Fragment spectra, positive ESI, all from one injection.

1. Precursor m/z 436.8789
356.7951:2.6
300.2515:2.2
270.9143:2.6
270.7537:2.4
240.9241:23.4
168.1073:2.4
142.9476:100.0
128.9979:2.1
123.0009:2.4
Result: Likely inorganic or metal-containing ion.

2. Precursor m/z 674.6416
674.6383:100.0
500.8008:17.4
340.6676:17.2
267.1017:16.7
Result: Composition C42H85NNaO3+; not identified further. Another ion of the same compound would help confirm this.

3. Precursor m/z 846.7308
846.7227:6.3 "C49H101NO7P+ precursor"
594.5802:4.8 "C38H76NO3+"
393.2351:4.8
184.0727:100.0 "C5H15NO4P+"
Result: Likely the lipid PC O-41:0 (C49H100NO7P, [M+H]+).

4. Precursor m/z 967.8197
818.4042:8.8
627.1227:7.7
573.8625:7.8
561.1733:8.2
542.0541:7.6
525.1741:7.3
487.5253:7.3
429.3977:8.7
271.8887:9.5
199.0118:7.6 "C3H8N2O6P+"
184.0731:100.0 "C5H15NO4P+"
160.0130:9.0
90.9576:6.6 "CO3P+"
73.8923:6.6
Result: Ion formula probably C57H112N2O7P+.

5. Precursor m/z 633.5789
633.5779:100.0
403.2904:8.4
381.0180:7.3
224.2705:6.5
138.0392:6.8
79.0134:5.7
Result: Composition C39H78NaO4+; not identified further. Another ion of the same compound would help confirm this.

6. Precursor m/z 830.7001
562.6469:11.9
388.6942:9.8
184.0731:100.0 "C5H15NO4P+"
103.1873:9.5
91.2945:18.0
85.3925:8.5
63.3081:8.6
59.8727:7.0
Result: Likely formula C48H96NO7P ([M+H]+, ion C48H97NO7P+). Likely class: Glycerophospholipids.

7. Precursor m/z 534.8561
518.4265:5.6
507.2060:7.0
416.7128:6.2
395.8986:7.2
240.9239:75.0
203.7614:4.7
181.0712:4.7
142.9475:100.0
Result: Likely inorganic or metal-containing ion.

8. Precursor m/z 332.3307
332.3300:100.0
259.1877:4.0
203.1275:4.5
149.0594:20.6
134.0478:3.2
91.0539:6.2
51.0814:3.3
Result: Ion formula probably C23H42N+.

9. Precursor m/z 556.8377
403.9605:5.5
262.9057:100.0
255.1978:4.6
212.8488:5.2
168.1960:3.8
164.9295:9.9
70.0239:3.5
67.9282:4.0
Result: Likely inorganic or metal-containing ion.

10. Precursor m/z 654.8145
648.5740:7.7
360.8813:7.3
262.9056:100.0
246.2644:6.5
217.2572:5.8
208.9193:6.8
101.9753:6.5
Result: Likely inorganic or metal-containing ion.

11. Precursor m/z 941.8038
670.5397:9.6
639.5418:8.8 "C34H76N2O6P+"
522.0315:9.4
247.2816:8.8
219.8423:8.1
212.2049:7.8
204.7972:8.1
184.0729:100.0 "C5H15NO4P+"
Result: A weak lead: SM 50:2;O3, C55H109N2O7P, [M+H]+.

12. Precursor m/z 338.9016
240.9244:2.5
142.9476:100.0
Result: Likely inorganic or metal-containing ion.

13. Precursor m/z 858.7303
858.7270:9.0 "C50H101NO7P+ precursor"
184.0727:100.0 "C5H15NO4P+"
Result: Likely the lipid PC O-42:1 (C50H100NO7P, [M+H]+). This scan alone may not settle the call.

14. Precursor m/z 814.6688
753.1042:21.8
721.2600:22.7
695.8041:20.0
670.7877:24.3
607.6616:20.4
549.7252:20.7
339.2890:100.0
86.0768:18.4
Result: Ion formula probably C47H93NO7P+. Much of the strong signal is not assigned to this ion.

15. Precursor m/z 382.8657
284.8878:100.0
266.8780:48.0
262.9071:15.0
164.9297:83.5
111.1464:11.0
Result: Likely inorganic or metal-containing ion.

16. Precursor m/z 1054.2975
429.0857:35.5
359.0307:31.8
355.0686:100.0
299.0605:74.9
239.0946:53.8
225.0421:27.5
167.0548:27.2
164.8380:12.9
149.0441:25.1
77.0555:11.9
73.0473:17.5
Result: Likely siloxane background ion.

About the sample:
Sample origin: Homo sapiens
Acquired on: Thermo Q Exactive Orbitrap
Study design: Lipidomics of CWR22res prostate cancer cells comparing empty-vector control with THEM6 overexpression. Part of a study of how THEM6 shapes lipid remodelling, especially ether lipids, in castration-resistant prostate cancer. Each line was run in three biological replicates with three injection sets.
Extract: butanol-methanol 1:1
Material: prostate cancer cells
Genotype: THEM6 overexpression
Strain: CWR22res
Sample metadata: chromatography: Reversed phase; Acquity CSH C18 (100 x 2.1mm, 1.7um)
Project: THEM6-mediated lipid remodelling sustains stress resistance in cancer (Part 3)
